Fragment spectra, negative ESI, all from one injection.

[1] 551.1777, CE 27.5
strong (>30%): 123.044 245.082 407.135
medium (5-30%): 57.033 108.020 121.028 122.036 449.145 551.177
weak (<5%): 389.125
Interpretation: By mass alone: 122.036 C5H4N3O-, 108.020 C4H2N3O-.

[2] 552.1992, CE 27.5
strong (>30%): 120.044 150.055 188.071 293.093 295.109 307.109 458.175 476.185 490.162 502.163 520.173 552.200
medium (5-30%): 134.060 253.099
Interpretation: No confident match or formula.

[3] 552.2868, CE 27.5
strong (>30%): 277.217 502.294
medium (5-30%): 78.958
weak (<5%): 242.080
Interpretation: Tentatively the lipid LPC 18:3 (C26H48NO7P, [M+Cl]-). (p = 0.60).
Assigned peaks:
277.217 = C18H29O2-

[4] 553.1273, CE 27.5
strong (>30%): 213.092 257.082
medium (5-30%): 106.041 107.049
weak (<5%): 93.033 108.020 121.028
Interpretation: By mass alone: 106.041 C5H4N3-. Ranked ion formulas (unconfirmed): C26H20F3N6O3S- (score 0.26, explains 100%).

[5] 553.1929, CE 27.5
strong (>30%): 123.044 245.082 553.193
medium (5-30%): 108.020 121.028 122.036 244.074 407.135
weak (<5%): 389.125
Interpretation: By mass alone: 122.036 C5H4N3O-, 108.020 C4H2N3O-.

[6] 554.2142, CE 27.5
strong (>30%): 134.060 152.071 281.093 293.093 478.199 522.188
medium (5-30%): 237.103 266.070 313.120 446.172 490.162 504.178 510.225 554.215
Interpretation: C28H32N3O9-; most likely C28H33N3O9 as [M-H]-. No structure assigned. (p = 0.90).
Assigned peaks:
266.070 = C15H10N2O3-•
281.093 = C16H13N2O3-
293.093 = C17H13N2O3-
313.120 = C17H17N2O4-
446.172 = C25H24N3O5- (loss of C3H8O4)
478.199 = C26H28N3O6- (loss of C2H4O3)
490.162 = C26H24N3O7- (loss of C2H8O2)
504.178 = C27H26N3O7- (loss of CH6O2)
510.225 = C27H32N3O7- (loss of CO2)
522.188 = C27H28N3O8- (loss of CH4O)
554.215 = C28H32N3O9- precursor

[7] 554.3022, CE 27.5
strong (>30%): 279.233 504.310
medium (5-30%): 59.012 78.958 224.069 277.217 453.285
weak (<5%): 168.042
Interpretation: Likely the lipid LPC 18:2 (C26H50NO7P, [M+Cl]-). (p = 0.70).
Assigned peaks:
224.069 = C7H15NO5P-
279.233 = C18H31O2-

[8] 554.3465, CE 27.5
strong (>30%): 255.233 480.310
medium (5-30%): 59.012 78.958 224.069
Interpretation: Likely the lipid LPC 16:0 (C24H50NO7P, [M+CH3COO]-). (p = 0.76).
Assigned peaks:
224.069 = C7H15NO5P-
255.233 = C16H31O2-
480.310 = C23H47NO7P- (loss of C3H6O2)

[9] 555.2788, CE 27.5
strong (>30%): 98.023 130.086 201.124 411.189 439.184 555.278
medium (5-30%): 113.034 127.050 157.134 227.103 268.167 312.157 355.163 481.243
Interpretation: Tentative composition C24H39N6O9-. (p = 0.57).
Assigned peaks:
227.103 = C8H13N5O3-•
268.167 = C13H22N3O3-
312.157 = C14H22N3O5-
355.163 = C15H23N4O6-
411.189 = C18H27N4O7- (loss of C6H12N2O2)
439.184 = C19H27N4O8- (loss of C5H12N2O)
481.243 = C21H33N6O7- (loss of C3H6O2)
555.278 = C24H39N6O9- precursor

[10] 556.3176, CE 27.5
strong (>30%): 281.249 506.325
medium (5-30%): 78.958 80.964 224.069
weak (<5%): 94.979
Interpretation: Tentatively the lipid LPC 18:1 (C26H52NO7P, [M+Cl]-). (p = 0.56).
Assigned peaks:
224.069 = C7H15NO5P-
281.249 = C18H33O2-

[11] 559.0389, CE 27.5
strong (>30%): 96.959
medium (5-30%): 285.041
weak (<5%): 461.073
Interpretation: Reads as inorganic or metal-containing ion. (p = 0.80).

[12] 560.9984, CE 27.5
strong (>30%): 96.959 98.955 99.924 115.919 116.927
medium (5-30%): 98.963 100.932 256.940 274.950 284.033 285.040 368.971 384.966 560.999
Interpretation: Reads as inorganic or metal-containing ion. (p = 0.80).

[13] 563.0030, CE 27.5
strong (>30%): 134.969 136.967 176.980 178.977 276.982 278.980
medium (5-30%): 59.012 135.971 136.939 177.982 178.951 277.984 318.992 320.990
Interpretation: Reads as inorganic or metal-containing ion. (p = 0.80).

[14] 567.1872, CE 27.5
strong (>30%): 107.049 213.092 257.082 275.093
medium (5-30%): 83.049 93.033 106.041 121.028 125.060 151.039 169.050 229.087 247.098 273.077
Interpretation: By mass alone: 106.041 C5H4N3-.

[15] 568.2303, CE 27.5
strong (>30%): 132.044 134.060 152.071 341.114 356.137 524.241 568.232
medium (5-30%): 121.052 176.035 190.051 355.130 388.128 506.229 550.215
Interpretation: Losses from the precursor: CO2 to 524.241. By mass alone: 121.052 C5H5N4-.

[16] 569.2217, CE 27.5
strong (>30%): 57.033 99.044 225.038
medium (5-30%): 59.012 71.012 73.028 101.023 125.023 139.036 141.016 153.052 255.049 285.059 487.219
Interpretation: Unknown.

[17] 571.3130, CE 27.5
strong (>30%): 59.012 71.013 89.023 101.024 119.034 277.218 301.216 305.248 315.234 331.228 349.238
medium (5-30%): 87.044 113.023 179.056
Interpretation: Tentative composition C29H47O11-.

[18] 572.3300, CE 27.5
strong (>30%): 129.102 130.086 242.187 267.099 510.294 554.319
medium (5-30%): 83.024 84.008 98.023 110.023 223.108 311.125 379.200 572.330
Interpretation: Tentative composition C26H46N5O9-. (p = 0.61).
Assigned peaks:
223.108 = C9H13N5O2-•
267.099 = C12H15N2O5-
311.125 = C14H19N2O6-
379.200 = C18H27N4O5- (loss of C8H19NO4)
510.294 = C24H40N5O7- (loss of C2H6O2)
554.319 = C26H44N5O8- (loss of H2O)
572.330 = C26H46N5O9- precursor
Possible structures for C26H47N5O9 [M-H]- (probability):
CC(C)CC(N)C(=O)NC(CCC(=O)O)C(=O)NC(CO)C(=O)NC(CC(C)C)C(=O)NC(CC(C)C)C(=O)O, p=0.06
CC(C)CC(N)C(=O)NC(CC(C)C)C(=O)NC(CC(=O)O)C(=O)NC(C(=O)NC(CC(C)C)C(=O)O)C(C)O (in silico), p=0.04
CCC(C)C(N)C(=O)NC(C(=O)NC(CC(=O)O)C(=O)NC(C(=O)NC(CC(C)C)C(=O)O)C(C)O)C(C)CC (in silico), p=0.03
not listed, p=0.87

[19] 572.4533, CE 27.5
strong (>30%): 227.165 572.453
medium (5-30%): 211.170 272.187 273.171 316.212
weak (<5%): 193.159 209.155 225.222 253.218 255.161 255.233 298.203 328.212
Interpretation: Tentative composition C32H62NO7-.

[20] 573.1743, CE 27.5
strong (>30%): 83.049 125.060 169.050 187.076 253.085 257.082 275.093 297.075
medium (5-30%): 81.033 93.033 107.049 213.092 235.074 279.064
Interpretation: Unassigned.

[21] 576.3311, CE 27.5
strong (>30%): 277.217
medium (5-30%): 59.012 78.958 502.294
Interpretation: C28H51NO9P-; most likely C26H48NO7P as [M+CH3COO]-. No structure assigned. Likely class: Glycerophospholipids. (p = 0.85).
Assigned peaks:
277.217 = C18H29O2-
502.294 = C25H45NO7P- (loss of C3H6O2)

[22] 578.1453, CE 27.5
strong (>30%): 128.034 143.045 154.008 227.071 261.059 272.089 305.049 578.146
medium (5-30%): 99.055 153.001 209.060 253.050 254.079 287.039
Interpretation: Tentative composition C25H28N3O11S-. Likely class: Carboxylic acids and derivatives. (p = 0.60).
Assigned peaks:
153.001 = C5H3N3OS-•
154.008 = C5H4N3OS-
253.050 = C7H13N2O6S-
254.079 = C10H12N3O5-
272.089 = C10H14N3O6-
287.039 = C15H11O4S-
578.146 = C25H28N3O11S- precursor

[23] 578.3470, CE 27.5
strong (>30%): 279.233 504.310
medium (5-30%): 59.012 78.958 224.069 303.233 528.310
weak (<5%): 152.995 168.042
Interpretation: Tentatively the lipid LPC 18:2 (C26H50NO7P, [M+CH3COO]-). (p = 0.50).
Assigned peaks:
224.069 = C11H12O5-•
279.233 = C18H31O2-
303.233 = C20H31O2-
504.310 = C25H47NO7P- (loss of C3H6O2)
528.310 = C27H47NO7P- (loss of CH6O2)

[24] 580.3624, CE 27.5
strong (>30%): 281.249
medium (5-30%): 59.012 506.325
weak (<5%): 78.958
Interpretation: Tentatively the lipid LPC 18:1 (C26H52NO7P, [M+CH3COO]-). (p = 0.58).
Assigned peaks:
281.249 = C18H33O2-
506.325 = C25H49NO7P- (loss of C3H6O2)

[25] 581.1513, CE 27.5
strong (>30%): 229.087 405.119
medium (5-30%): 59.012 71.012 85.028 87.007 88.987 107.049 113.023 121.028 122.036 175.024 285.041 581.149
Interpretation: Losses from the precursor: C6H8O6 to 405.119. By mass alone: 122.036 C5H4N3O-.

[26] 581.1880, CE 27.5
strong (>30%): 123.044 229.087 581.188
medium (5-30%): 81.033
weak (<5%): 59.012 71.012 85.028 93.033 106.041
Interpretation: C27H33O14-; most likely C27H34O14 as [M-H]-. No structure assigned.

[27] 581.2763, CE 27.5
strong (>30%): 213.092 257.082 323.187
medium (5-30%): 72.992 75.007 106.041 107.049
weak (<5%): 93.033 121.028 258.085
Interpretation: By mass alone: 106.041 C5H4N3-. Ranked ion formulas (unconfirmed): C26H41N6O7S- (score 0.11, explains 93%).

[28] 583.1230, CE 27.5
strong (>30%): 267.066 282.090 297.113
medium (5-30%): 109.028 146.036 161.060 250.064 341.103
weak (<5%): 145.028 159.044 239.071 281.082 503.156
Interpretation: Tentative composition C26H28ClO13-. (p = 0.59).
Assigned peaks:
239.071 = C15H11O3-
267.066 = C16H11O4-
281.082 = C17H13O4-
282.090 = C17H14O4-•
297.113 = C18H17O4-
341.103 = C19H17O6-
503.156 = C25H27O11- (loss of CHClO2)

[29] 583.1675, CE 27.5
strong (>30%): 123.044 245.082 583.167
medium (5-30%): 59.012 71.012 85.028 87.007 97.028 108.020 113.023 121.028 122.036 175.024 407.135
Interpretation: By mass alone: 122.036 C5H4N3O-, 108.020 C4H2N3O-. Ranked ion formulas (unconfirmed): C27H27N4O11- (score 0.14, explains 98%).

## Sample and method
Source given for the study: Marchantia polymorpha
Mass spectrometer: Q Exactive
Dataset: Reference metabolome of Marchantia polymorpha, several tissues, redundant spectra removed
